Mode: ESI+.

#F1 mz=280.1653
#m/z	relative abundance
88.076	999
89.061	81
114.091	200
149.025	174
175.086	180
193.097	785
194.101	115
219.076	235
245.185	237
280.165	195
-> Ion formula probably C14H22N3O3+. Eluted at 102 s.
Peak assignments: 88.076 C4H10NO+; 114.091 C6H12NO+; 149.025 C8H5O3+; 175.086 C10H11N2O+; 193.097 C10H13N2O2+ (loss of C4H9NO); 280.165 C14H22N3O3+ precursor

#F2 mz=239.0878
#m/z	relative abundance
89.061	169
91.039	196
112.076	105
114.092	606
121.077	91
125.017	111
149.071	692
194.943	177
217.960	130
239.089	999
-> Ion formula probably C10H16NaO5+. This ion alone may not settle the call. Much of the strong signal is not assigned to this ion. Eluted at 103 s.

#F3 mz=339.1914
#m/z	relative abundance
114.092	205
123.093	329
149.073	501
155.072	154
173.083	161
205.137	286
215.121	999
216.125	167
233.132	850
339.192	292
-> C17H27N2O5+; most likely C17H26N2O5 as [M+H]+. No structure assigned. Eluted at 103 s.
Peak assignments: 114.092 C6H12NO+; 123.093 C7H11N2+; 149.073 C8H9N2O+; 173.083 C8H13O4+; 205.137 C12H17N2O+; 233.132 C13H17N2O2+; 339.192 C17H27N2O5+ precursor

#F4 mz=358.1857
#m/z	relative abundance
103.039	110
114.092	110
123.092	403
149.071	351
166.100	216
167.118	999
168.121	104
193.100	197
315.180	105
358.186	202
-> C18H24N5O3+; most likely C18H23N5O3 as [M+H]+. No structure assigned. Eluted at 103 s.
Peak assignments: 103.039 C4H7O3+; 114.092 C6H12NO+; 123.092 C7H11N2+; 149.071 C8H9N2O+; 167.118 C9H15N2O+; 315.180 C17H23N4O2+ (loss of HNCO); 358.186 C18H24N5O3+ precursor

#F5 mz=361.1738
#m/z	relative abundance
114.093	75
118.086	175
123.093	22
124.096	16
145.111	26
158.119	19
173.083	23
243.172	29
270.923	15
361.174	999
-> C17H26N2NaO5+; most likely C17H26N2O5 as [M+Na]+. No structure assigned. This ion alone may not settle the call. Eluted at 104 s.
Peak assignments: 114.093 C6H12NO+; 118.086 C5H12NO2+; 123.093 C7H11N2+; 158.119 C8H16NO2+; 173.083 C8H13O4+; 361.174 C17H26N2NaO5+ precursor

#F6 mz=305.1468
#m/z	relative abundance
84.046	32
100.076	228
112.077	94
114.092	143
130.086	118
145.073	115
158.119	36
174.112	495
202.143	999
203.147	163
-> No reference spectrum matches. Formula candidates: C11H21N4O6+ 0.16. Eluted at 104 s.

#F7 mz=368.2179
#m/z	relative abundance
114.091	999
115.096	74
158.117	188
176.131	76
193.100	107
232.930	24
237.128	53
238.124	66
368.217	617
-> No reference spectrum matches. Formula candidates: C18H30N3O5+ 0.23. Eluted at 105 s.

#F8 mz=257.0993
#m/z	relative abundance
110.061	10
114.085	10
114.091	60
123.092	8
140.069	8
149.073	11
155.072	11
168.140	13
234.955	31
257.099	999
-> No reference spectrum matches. Formula: undetermined. Eluted at 105 s.

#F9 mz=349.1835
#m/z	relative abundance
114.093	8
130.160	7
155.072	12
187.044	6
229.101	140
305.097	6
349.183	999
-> The ion is C14H30NaO8+. This ion alone may not settle the call. Eluted at 105 s.

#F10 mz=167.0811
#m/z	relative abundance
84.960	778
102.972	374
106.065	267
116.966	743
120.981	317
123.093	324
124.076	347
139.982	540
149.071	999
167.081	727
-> C8H11N2O2+; most likely C8H10N2O2 as [M+H]+. No structure assigned. Much of the strong signal is not assigned to this ion. Eluted at 106 s.

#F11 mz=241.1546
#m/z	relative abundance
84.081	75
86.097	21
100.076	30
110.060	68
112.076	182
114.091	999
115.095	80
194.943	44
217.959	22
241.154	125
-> C12H21N2O3+; most likely C12H20N2O3 as [M+H]+. No structure assigned. Eluted at 108 s.
Peak assignments: 84.081 C5H10N+; 110.060 C6H8NO+; 112.076 C6H10NO+; 114.091 C6H12NO+; 241.154 C12H21N2O3+ precursor

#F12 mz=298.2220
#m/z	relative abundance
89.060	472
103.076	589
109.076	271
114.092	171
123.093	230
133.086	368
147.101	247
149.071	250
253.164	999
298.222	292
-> Ion formula probably C13H32NO6+. Eluted at 108 s.
Peak assignments: 89.060 C4H9O2+; 103.076 C5H11O2+; 133.086 C6H13O3+; 147.101 C7H15O3+; 253.164 C11H25O6+ (loss of C2H7N); 298.222 C13H32NO6+ precursor

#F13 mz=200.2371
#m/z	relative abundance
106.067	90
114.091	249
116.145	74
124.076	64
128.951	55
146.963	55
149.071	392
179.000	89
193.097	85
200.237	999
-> Ion formula probably C13H30N+. Eluted at 111 s.

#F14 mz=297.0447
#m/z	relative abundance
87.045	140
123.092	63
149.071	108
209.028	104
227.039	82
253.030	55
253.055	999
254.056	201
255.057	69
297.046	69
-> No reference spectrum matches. Formula candidates: C12H14N2O3PS+ 0.10. Losses from the precursor: CO2 to 253.055. By mass alone: 87.045 C4H7O2+. Eluted at 113 s.

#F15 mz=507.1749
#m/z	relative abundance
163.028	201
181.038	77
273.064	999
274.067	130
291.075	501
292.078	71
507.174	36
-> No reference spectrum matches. Formula candidates: C25H28N2NaO8+ 0.11. Eluted at 115 s.

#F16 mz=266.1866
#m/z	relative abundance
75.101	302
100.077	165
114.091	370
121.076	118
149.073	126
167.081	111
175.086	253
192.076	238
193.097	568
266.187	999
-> The ion is C14H24N3O2+. A better scan would help confirm this. Eluted at 115 s.
Peak assignments: 100.077 C5H10NO+; 114.091 C6H12NO+; 121.076 C7H9N2+; 149.073 C8H9N2O+; 167.081 C8H11N2O2+ (loss of C6H13N); 193.097 C10H13N2O2+ (loss of C4H11N); 266.187 C14H24N3O2+ precursor

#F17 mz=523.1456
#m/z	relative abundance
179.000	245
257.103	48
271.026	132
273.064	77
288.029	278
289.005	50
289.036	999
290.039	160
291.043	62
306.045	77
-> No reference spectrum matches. Formula candidates: C16H31N2O15S+ 0.11. Eluted at 116 s.

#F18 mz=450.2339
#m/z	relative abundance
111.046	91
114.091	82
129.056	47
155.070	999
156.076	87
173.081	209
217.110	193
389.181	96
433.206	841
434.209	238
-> [M+NH4]+ of C20H32O10, probably 1,4,7,14,17,20-hexaoxacyclohexacosane-8,13,21,26-tetrone, O=C1CCCCC(=O)OCCOCCOC(=O)CCCCC(=O)OCCOCCO1. Class: Carboxylic acids and derivatives. Eluted at 116 s.
Structure candidates for C20H32O10 [M+NH4]+, most likely first: 74% 1,4,7,14,17,20-hexaoxacyclohexacosane-8,13,21,26-tetrone, O=C1CCCCC(=O)OCCOCCOC(=O)CCCCC(=O)OCCOCCO1; 26% something else
Peak assignments: 111.046 C6H7O2+; 129.056 C6H9O3+; 173.081 C8H13O4+; 389.181 C18H29O9+ (loss of C2H7NO); 433.206 C20H33O10+ (loss of NH3)

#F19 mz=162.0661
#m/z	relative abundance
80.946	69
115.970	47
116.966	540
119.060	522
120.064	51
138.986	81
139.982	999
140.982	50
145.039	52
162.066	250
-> C8H8N3O+; most likely C8H7N3O as [M+H]+. No structure assigned. Much of the strong signal is not assigned to this ion. Eluted at 116 s.

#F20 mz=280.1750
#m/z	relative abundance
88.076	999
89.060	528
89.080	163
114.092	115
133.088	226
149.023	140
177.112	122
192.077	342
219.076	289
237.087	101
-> Ion formula probably C12H26NO6+. A better scan would help confirm this. Eluted at 117 s.
Peak assignments: 89.060 C4H9O2+; 133.088 C6H13O3+; 177.112 C8H17O4+

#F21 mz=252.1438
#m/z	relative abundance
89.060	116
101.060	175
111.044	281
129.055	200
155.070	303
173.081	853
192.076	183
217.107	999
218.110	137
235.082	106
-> Tentatively 6-[2-(2-hydroxyethoxy)ethoxy]-6-oxohexanoic acid, O=C(O)CCCCC(=O)OCCOCCO or a related isomer (C10H18O6, [M+NH4]+). Eluted at 118 s.
Structure candidates for C10H18O6 [M+NH4]+, most likely first: 41% 6-[2-(2-hydroxyethoxy)ethoxy]-6-oxohexanoic acid, O=C(O)CCCCC(=O)OCCOCCO; 22% bis(2-hydroxyethyl) hexanedioate, O=C(CCCCC(=O)OCCO)OCCO; 4% bis(2-hydroxyethyl) 3-methylpentanedioate, CC(CC(=O)OCCO)CC(=O)OCCO; 33% something else
Peak assignments: 89.060 C4H9O2+; 101.060 C5H9O2+; 111.044 C6H7O2+; 129.055 C6H9O3+; 173.081 C8H13O4+ (loss of C2H9NO2); 217.107 C10H17O5+ (loss of H2O + NH3)

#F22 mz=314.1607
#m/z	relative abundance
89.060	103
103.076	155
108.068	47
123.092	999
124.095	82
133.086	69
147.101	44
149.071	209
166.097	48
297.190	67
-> Ion formula probably C16H20N5O2+. Eluted at 118 s.
Peak assignments: 103.076 C5H11O2+; 123.092 C7H11N2+; 149.071 C8H9N2O+; 166.097 C8H12N3O+

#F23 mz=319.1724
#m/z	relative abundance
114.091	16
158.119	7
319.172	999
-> The ion is C13H28NaO7+. This ion alone may not settle the call. Eluted at 119 s.

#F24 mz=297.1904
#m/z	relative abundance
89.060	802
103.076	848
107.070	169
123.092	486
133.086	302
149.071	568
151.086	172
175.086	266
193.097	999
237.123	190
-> The ion is C13H29O7+. Much of the strong signal is not assigned to this ion. Eluted at 119 s.

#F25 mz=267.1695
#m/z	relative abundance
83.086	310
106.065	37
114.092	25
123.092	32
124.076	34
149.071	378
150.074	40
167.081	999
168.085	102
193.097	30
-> Ion formula probably C14H23N2O3+. Eluted at 120 s.
Peak assignments: 83.086 C6H11+; 149.071 C8H9N2O+; 167.081 C8H11N2O2+

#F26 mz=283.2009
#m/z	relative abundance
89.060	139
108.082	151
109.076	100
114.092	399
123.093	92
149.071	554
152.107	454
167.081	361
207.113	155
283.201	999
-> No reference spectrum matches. Formula candidates: C15H27N2O3+ 0.51. The first would be C15H26N2O3 as [M+H]+. If C15H27N2O3+: peaks explained: 167.081 C8H11N2O2+, 152.107 C9H14NO+, 149.071 C8H9N2O+, 123.093 C7H11N2+, 114.092 C6H12NO+, 109.076 C6H9N2+, 108.082 C7H10N+. Eluted at 120 s.

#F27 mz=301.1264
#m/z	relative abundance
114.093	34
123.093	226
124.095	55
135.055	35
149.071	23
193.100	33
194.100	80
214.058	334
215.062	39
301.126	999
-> C13H18N4NaO3+; most likely C13H18N4O3 as [M+Na]+. No structure assigned. This ion alone may not settle the call. Eluted at 121 s.
Peak assignments: 114.093 C6H12NO+; 123.093 C7H11N2+; 135.055 C7H7N2O+; 149.071 C8H9N2O+; 193.100 C10H13N2O2+; 214.058 C9H9N3NaO2+ (loss of C4H9NO); 301.126 C13H18N4NaO3+ precursor

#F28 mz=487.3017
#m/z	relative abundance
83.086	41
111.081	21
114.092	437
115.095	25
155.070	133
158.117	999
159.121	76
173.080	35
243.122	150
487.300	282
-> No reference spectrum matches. Formula candidates: C24H43N2O8+ 0.32. Eluted at 122 s.

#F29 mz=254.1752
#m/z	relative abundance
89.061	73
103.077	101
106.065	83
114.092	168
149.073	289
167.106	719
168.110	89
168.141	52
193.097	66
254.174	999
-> C14H24NO3+; most likely C14H23NO3 as [M+H]+. No structure assigned. Eluted at 122 s.
Peak assignments: 103.077 C5H11O2+; 106.065 C7H8N+; 114.092 C6H12NO+; 167.106 C10H15O2+ (loss of C4H9NO); 168.141 C10H18NO+ (loss of C4H6O2); 254.174 C14H24NO3+ precursor

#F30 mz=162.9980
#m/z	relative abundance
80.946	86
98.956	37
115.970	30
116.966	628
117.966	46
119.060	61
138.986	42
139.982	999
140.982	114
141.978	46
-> Reads as inorganic or metal-containing ion. Eluted at 122 s.

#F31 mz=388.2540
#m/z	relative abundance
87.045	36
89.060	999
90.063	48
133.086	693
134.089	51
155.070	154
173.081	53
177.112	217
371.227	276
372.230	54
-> [M+NH4]+ of C16H34O9, probably Octaethylene glycol, OCCOCCOCCOCCOCCOCCOCCOCCO. Class: Organooxygen compounds. Eluted at 123 s.
Structure candidates for C16H34O9 [M+NH4]+, most likely first: 89% Octaethylene glycol, OCCOCCOCCOCCOCCOCCOCCOCCO; 11% something else
Peak assignments: 89.060 C4H9O2+ from *CCOCCO; 133.086 C6H13O3+ from *CCOCCOCCO; 173.081 C8H13O4+; 177.112 C8H17O4+ from *CCOCCOCCOCCO; 371.227 C16H35O9+ (loss of NH3)

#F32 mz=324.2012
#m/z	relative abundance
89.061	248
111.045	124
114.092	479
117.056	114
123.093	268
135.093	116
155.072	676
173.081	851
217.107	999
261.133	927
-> The ion is C14H30NO7+. Eluted at 126 s.
Peak assignments: 89.061 C4H9O2+; 111.045 C6H7O2+; 117.056 C5H9O3+; 173.081 C8H13O4+; 261.133 C12H21O6+ (loss of C2H9NO)

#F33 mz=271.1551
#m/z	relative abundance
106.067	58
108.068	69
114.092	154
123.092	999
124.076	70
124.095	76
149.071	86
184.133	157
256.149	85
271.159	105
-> Ion formula probably C15H19N4O+. Eluted at 126 s.
Structure candidates for C15H18N4O [M+H]+, most likely first: 23% 1,3-bis(5-amino-2-methylphenyl)urea, Cc1ccc(N)cc1NC(=O)Nc1cc(N)ccc1C; 7% 1,3-bis(3-amino-4-methylphenyl)urea, Cc1ccc(NC(=O)Nc2ccc(C)c(N)c2)cc1N; 70% something else
Peak assignments: 106.067 C7H8N+; 114.092 C6H12NO+; 123.092 C7H11N2+; 124.076 C7H10NO+; 149.071 C8H9N2O+; 271.159 C15H19N4O+ precursor

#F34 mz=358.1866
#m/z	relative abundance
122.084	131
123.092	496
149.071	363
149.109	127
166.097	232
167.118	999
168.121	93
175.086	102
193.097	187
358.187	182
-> C18H24N5O3+; most likely C18H23N5O3 as [M+H]+. No structure assigned. Eluted at 126 s.
Peak assignments: 123.092 C7H11N2+; 149.071 C8H9N2O+; 149.109 C9H13N2+; 166.097 C8H12N3O+; 167.118 C9H15N2O+; 175.086 C10H11N2O+; 193.097 C10H13N2O2+; 358.187 C18H24N5O3+ precursor

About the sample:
Sample origin: Homo sapiens
Acquired on: Q Exactive
Preparation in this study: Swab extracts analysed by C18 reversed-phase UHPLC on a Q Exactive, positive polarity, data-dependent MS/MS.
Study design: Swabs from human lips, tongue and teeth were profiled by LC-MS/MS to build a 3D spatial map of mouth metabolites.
Method: C18 RP-UHPLC, Q Exactive, positive mode
Material: mouth swab
Dataset: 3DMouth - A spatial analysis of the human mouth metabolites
